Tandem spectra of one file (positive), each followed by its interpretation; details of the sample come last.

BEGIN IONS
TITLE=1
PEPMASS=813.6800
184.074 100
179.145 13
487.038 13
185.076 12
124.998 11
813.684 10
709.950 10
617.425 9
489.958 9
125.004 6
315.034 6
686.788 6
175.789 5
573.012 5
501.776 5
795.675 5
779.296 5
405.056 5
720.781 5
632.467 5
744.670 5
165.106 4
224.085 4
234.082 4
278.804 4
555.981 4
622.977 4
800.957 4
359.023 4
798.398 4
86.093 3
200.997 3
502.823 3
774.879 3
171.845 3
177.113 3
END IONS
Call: C47H94N2O6P+; most likely C47H93N2O6P as [M+H]+. No structure assigned. The spectrum may be mixed. Retention 513 s. Energy setting: 15.
Peak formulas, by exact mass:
- 124.998: C4HN2O3+
- 184.074: C5H15NO4P+
- 795.675: C47H92N2O5P+
- 813.684: C47H94N2O6P+ (precursor)

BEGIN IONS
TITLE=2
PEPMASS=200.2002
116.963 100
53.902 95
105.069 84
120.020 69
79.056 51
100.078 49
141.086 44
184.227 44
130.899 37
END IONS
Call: Tentative composition C12H26NO+. Some main peaks are unassigned, so the spectrum may be mixed. Retention 516 s. Energy setting: 15.

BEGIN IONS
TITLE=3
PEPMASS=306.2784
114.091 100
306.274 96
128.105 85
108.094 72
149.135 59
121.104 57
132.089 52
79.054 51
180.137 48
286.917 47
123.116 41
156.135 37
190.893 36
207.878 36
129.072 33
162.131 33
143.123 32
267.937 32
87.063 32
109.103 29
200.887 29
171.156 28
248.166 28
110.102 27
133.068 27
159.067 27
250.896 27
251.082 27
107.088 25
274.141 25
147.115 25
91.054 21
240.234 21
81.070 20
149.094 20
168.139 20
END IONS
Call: Tentative composition C20H36NO+. Some main peaks are unassigned, so the spectrum may be mixed. Retention 527 s. Energy setting: 15.

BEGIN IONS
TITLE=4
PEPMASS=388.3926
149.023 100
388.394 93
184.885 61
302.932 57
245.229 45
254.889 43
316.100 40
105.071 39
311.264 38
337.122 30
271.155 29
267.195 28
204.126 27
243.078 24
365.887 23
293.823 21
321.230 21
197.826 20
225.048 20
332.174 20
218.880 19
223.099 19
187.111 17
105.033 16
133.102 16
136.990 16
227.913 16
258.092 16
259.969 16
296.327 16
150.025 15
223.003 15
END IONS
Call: Tentative composition C27H50N+. Some main peaks are unassigned, so the spectrum may be mixed. Retention 532 s. Energy setting: 15.

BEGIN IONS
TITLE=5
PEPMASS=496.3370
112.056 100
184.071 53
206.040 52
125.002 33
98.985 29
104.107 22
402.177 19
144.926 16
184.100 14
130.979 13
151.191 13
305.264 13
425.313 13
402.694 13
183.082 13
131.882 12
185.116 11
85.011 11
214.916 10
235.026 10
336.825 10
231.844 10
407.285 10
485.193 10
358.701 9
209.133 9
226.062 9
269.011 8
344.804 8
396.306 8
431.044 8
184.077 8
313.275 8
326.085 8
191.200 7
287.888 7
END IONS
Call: Tentative composition C24H51NO7P+. Retention 536 s. Energy setting: 15.

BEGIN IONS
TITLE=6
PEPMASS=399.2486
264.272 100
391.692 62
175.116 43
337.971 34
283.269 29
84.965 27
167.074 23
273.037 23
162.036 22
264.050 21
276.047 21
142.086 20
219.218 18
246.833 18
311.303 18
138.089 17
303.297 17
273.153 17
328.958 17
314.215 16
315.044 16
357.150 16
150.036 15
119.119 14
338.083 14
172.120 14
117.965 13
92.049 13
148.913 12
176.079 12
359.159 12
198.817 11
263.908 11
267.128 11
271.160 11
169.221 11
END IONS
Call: Tentative composition C18H40O7P+. This scan alone may not settle the call. Some main peaks are unassigned, so the spectrum may be mixed. Retention 537 s. Energy setting: 15.

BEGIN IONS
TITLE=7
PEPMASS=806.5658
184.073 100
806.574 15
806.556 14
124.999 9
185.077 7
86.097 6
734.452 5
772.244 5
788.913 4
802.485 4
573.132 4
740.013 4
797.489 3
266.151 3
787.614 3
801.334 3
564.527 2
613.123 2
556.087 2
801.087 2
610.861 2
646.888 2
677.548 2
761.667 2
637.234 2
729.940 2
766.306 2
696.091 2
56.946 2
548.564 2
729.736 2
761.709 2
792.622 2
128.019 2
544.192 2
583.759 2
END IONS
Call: Probably PC 38:6, C46H80NO8P, as [M+H]+. The spectrum may be mixed. Retention 540 s. Energy setting: 15.
Peak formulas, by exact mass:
- 86.097: C5H12N+
- 124.999: C2H6O4P+
- 184.073: C5H15NO4P+
- 806.574: C46H81NO8P+ (precursor)

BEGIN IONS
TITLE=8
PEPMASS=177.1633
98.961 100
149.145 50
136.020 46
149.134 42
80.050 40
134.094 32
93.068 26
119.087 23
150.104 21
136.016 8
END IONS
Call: Mass differences fit C2H4 to 149.134. Formula: undetermined. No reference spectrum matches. Retention 541 s. Energy setting: 15.

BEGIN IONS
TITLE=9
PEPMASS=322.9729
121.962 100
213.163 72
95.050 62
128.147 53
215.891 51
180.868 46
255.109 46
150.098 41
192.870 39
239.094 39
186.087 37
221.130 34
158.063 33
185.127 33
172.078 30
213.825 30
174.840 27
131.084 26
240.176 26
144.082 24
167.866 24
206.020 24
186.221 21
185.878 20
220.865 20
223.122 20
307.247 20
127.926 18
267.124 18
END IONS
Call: Tentative composition C14H8N2NaS3+. Another ion of the same compound would help confirm this. Some main peaks are unassigned, so the spectrum may be mixed. Retention 549 s. Energy setting: 15.

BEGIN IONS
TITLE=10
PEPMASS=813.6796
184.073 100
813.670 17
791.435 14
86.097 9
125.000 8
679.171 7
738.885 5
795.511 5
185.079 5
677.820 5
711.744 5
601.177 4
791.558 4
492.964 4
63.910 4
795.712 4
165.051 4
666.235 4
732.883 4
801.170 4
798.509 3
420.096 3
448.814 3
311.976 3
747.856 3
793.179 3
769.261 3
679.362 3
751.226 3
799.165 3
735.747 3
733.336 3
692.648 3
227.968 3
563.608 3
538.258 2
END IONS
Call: C47H94N2O6P+; most likely C47H93N2O6P as [M+H]+. No structure assigned. The spectrum may be mixed. Retention 552 s. Energy setting: 15.
Peak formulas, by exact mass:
- 86.097: C5H12N+
- 125.000: C2H6O4P+
- 184.073: C5H15NO4P+

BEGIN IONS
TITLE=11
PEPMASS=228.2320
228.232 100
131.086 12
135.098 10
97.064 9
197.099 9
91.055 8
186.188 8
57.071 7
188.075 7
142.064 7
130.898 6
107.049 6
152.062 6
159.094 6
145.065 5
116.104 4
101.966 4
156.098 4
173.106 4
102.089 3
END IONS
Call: Tentative composition C14H30NO+. The call may need more than this one scan. Retention 556 s. Energy setting: 15.

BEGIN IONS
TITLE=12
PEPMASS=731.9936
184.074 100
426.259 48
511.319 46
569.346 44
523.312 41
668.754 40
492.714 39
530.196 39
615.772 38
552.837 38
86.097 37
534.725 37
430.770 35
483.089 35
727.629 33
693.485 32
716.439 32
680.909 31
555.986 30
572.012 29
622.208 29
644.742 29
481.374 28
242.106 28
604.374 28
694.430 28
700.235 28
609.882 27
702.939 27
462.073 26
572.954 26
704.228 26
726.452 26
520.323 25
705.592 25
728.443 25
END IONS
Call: Formula: undetermined. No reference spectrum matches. The spectrum may be mixed. Retention 559 s. Energy setting: 15.

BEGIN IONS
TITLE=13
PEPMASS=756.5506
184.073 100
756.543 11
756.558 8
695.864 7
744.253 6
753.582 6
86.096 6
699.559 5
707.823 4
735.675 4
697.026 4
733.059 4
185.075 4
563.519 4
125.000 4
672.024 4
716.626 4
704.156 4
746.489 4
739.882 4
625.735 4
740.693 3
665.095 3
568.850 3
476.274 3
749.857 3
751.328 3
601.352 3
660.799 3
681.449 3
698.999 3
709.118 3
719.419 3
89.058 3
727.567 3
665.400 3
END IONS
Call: C42H79NO8P+; most likely C42H78NO8P as [M+H]+. No structure assigned. Class: Glycerophospholipids. The spectrum may be mixed. Retention 562 s. Energy setting: 15.
Peak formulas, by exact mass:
- 86.096: C5H12N+
- 125.000: C2H6O4P+
- 184.073: C5H15NO4P+
- 756.558: C42H79NO8P+ (precursor)

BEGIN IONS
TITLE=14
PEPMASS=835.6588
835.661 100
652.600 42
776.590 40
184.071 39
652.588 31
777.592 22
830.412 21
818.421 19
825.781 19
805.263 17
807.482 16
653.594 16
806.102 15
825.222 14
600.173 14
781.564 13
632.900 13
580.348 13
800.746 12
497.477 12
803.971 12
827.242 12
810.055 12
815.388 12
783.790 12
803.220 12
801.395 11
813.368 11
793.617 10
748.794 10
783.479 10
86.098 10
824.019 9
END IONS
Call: Mass differences fit C3H9N to 776.590. Formula: undetermined. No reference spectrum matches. The spectrum may be mixed. Retention 574 s. Energy setting: 15.

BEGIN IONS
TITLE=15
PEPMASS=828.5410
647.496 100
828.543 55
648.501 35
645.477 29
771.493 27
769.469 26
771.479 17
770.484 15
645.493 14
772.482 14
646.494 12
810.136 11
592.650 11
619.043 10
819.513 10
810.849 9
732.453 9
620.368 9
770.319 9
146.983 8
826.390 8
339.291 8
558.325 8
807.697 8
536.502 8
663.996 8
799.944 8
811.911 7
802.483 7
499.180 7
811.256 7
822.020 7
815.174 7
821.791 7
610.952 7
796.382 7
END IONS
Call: Formula: undetermined. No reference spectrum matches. The spectrum may be mixed. Retention 575 s. Energy setting: 15.

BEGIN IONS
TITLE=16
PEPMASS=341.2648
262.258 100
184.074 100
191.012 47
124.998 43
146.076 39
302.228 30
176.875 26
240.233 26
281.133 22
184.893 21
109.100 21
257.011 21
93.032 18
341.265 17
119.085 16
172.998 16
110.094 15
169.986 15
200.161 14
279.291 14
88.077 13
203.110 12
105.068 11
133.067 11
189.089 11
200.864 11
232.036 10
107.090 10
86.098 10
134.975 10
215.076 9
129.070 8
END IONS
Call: Formula: undetermined. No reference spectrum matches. Retention 578 s. Energy setting: 15.

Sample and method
Instrument: Waters SYNAPT G2-S
